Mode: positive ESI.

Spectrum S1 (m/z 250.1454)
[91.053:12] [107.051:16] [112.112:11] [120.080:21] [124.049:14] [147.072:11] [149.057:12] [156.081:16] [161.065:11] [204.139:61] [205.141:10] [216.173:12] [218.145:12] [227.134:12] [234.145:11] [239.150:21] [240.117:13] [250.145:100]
Best ion formula, uncertain: C14H20NO3+. RT 140 s.

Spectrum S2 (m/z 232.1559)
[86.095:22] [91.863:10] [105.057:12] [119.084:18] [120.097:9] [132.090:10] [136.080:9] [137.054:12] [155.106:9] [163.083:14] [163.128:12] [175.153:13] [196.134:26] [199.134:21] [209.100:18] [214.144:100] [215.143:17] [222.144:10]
Mass differences fit H2O to 214.144, 2 H2O to 196.134. Tentative formulas, best first: C11H22NO4+ (23% of fragment height). RT 155 s.

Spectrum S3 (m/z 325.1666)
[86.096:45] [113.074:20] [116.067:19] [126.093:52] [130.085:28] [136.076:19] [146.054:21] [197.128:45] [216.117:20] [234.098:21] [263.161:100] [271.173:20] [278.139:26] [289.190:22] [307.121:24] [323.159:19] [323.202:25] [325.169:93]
Mass differences fit HCl to 289.190. By mass alone: 136.076 C8H10NO+, 86.096 C5H12N+. RT 175 s.

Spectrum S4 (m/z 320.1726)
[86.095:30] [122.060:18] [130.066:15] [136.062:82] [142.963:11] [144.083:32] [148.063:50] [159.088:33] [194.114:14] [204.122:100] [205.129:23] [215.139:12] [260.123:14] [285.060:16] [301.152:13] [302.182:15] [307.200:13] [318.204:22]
By mass alone: 130.066 C9H8N+. RT 178 s.

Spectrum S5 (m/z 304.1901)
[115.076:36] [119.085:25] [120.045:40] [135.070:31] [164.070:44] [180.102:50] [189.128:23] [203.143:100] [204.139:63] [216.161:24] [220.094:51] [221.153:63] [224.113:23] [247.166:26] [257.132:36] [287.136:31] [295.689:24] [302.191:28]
By mass alone: 119.085 C9H11+, 115.076 C6H11O2+. RT 179 s.

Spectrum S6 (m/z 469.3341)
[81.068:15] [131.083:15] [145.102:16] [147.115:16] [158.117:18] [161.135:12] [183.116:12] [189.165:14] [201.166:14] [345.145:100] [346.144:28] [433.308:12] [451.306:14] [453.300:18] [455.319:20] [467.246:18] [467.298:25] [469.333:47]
Best ion formula, uncertain: C30H45O4+. This scan alone may not settle the call. Much of the strong signal is not assigned to this ion. RT 263 s.

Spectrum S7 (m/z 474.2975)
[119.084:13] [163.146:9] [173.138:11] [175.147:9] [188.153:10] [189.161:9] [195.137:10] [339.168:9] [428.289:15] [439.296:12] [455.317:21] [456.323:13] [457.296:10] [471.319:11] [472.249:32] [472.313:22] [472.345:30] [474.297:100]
Best ion formula, uncertain: C24H41N3NaO5+. This ion alone may not settle the call. RT 265 s.

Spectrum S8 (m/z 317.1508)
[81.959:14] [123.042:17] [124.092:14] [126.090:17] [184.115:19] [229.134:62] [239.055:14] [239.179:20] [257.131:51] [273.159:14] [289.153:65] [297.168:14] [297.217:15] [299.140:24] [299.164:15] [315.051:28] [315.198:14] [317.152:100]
Mass differences fit H2O to 299.140, CO2 to 273.159. RT 280 s.

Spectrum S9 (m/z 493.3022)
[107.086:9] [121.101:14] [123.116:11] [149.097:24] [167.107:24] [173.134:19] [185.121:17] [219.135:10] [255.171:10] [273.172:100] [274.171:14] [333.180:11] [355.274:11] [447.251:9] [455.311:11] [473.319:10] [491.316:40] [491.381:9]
By mass alone: 149.097 C10H13O+, 121.101 C9H13+, 107.086 C8H11+. RT 316 s.

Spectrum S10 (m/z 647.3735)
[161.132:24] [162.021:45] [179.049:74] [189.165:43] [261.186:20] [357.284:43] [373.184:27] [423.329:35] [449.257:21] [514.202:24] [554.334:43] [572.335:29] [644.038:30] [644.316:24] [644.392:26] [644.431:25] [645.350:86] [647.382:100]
By mass alone: 161.132 C12H17+. RT 354 s.

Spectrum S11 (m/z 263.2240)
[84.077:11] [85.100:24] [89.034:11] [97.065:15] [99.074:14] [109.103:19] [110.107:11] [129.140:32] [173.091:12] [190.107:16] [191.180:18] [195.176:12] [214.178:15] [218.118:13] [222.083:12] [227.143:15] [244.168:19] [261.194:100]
No confident match or formula. RT 388 s.

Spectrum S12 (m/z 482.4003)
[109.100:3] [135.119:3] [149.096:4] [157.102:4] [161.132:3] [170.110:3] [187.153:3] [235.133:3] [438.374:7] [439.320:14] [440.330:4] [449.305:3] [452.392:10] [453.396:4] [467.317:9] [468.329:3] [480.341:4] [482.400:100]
By mass alone: 161.132 C12H17+, 157.102 C12H13+, 149.096 C10H13O+. RT 397 s.

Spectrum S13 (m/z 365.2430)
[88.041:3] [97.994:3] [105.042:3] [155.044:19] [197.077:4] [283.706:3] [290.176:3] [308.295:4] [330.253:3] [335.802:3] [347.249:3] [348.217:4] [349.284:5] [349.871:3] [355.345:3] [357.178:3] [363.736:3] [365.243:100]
Best ion formula, uncertain: C20H33N2O4+. This scan alone may not settle the call. RT 425 s.

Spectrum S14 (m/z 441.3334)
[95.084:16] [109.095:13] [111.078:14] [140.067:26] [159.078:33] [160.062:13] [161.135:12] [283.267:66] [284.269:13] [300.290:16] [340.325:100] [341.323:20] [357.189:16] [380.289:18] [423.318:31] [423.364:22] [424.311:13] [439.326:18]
No confident match or formula. RT 509 s.

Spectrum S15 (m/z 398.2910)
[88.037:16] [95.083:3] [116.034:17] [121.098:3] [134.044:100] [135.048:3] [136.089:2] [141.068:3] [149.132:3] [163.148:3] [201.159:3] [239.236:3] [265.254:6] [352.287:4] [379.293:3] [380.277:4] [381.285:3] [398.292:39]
Likely formula C22H39NO5 ([M+H]+, ion C22H40NO5+). Class: Carboxylic acids and derivatives. This scan alone may not settle the call. (p = 0.92). RT 534 s.
Annotated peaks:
  398.292 = precursor
  134.044 = C4H8NO4+
  116.034 = C4H6NO3+

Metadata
Source: Mus musculus
Mass spectrometer: maXis
Preparation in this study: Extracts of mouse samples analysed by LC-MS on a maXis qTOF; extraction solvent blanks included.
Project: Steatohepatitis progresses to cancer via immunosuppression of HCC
Keywords: HCC, NAFLD, NASH
